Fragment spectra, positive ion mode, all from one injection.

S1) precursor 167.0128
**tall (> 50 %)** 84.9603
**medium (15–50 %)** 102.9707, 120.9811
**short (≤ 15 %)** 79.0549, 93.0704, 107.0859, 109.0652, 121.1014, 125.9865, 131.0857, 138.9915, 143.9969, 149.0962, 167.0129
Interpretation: Likely inorganic or metal-containing ion. Confidence 0.80. It comes off at 291 s.

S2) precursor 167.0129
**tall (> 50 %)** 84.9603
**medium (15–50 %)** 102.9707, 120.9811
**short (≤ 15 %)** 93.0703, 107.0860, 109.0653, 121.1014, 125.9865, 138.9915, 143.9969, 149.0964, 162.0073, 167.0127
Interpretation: Likely inorganic or metal-containing ion. Confidence 0.80. It comes off at 316 s.

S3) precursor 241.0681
**tall (> 50 %)** 181.0473 [C7H10NaO4+ (C2H4O2 lost)], 181.0859, 241.0685 [precursor]
**medium (15–50 %)** 101.0238 [C4H5O3+], 121.0651 [C8H9O+], 123.0806 [C8H11O+], 149.0598 [C9H9O2+ (H5NaO4 lost)], 159.0654 [C7H11O4+ (C2H3NaO2 lost)], 163.0754, 165.0910, 167.0701 [C9H11O3+ (H3NaO3 lost)], 183.1016, 209.0806, 223.1331
Interpretation: Tentatively triacetin, CC(=O)OCC(COC(C)=O)OC(C)=O or a related isomer (C9H14O6, [M+Na]+). Confidence 0.68. It comes off at 293 s.
Chance of each structure for C9H14O6 [M+Na]+: triacetin, CC(=O)OCC(COC(C)=O)OC(C)=O: 31% | something else: 69%

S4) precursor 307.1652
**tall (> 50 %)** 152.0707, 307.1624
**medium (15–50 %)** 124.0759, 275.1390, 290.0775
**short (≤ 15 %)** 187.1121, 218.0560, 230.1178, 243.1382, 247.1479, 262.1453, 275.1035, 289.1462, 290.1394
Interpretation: Precursor loses NH3 to 290.1394, CH4O to 275.1390. Candidate ion formulas, none certain: C16H23N2O4+, score 0.90. The first would be C16H22N2O4 as [M+H]+. Under C16H23N2O4+: main product ions: 290.1394 C16H20NO4+, 275.1390 C15H19N2O3+, 262.1453 C15H20NO3+, 230.1178 C14H16NO2+, 187.1121 C13H15O+, 152.0707 C8H10NO2+, 124.0759 C7H10NO+. It comes off at 307 s.

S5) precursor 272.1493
**tall (> 50 %)** 150.0551, 182.0813 [C9H12NO3+ (C4H10O2 lost)], 208.0969 [C11H14NO3+ (C2H8O2 lost)]
**medium (15–50 %)** 122.0604, 148.0757, 176.0708 [C10H10NO2+ (C3H12O3 lost)], 177.0911 [C11H13O2+ (C2H9NO3 lost)], 195.1017 [C11H15O3+ (C2H7NO2 lost)], 205.0861 [C12H13O3+ (CH9NO2 lost)], 237.1123 [C13H17O4+ (H2O + NH3 lost)], 240.1233 [C12H18NO4+ (CH4O lost)], 255.1228 [C13H19O5+ (NH3 lost)]
**short (≤ 15 %)** 168.0656 [C8H10NO3+], 180.1018 [C10H14NO2+ (C3H8O3 lost)]
Interpretation: Best ion formula, uncertain: C13H22NO5+. Confidence 0.81. It comes off at 303 s.

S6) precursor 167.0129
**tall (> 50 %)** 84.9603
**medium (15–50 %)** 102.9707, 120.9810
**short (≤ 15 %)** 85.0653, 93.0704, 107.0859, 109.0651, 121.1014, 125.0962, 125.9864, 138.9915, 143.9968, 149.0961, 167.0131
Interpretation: Likely inorganic or metal-containing ion. Confidence 0.80. It comes off at 303 s.

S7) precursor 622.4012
**tall (> 50 %)** 89.0603 [C4H9O2+], 133.0862 [C6H13O3+]
**medium (15–50 %)** 87.0447 [C4H7O2+], 177.1120 [C8H17O4+]
**short (≤ 15 %)** 103.0757 [C5H11O2+], 107.0705 [C4H11O3+], 131.0699 [C6H11O3+], 278.9138, 283.1762 [C12H27O7+], 494.5877
Interpretation: C27H60NO14+; most likely C27H56O14 as [M+NH4]+. No structure assigned. Class: Organooxygen compounds. Confidence 0.85. It comes off at 296 s.
Chance of each structure for C27H56O14 [M+NH4]+: COCCOCCOCCOCCOCCOCCOCCOCCOCCOCCOCCOCCOCCO: 24% | OCCOCCOCCOCCOCCOCCOCCCOCCOCCOCCOCCOCCOCCO (in silico): 4% | CC(COCCOCCOCCOCCOCCOCCO)OCCOCCOCCOCCOCCOCCO (in silico): 3% | CC(O)COCCOCCOCCOCCOCCOCCOCCOCCOCCOCCOCCOCCO (in silico): 3% | something else: 66%

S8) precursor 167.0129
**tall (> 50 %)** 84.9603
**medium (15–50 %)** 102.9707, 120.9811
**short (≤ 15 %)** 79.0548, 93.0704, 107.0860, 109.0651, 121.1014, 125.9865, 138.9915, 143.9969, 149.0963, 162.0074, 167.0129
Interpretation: Likely inorganic or metal-containing ion. Confidence 0.80. It comes off at 297 s.

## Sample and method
Source given for the study: environmental samples
Instrument: Q Exactive
Material: seawater dissolved organic matter
Setting: surface seawater, pier
Method: acidic mobile phase
Project: 2D-DOM I
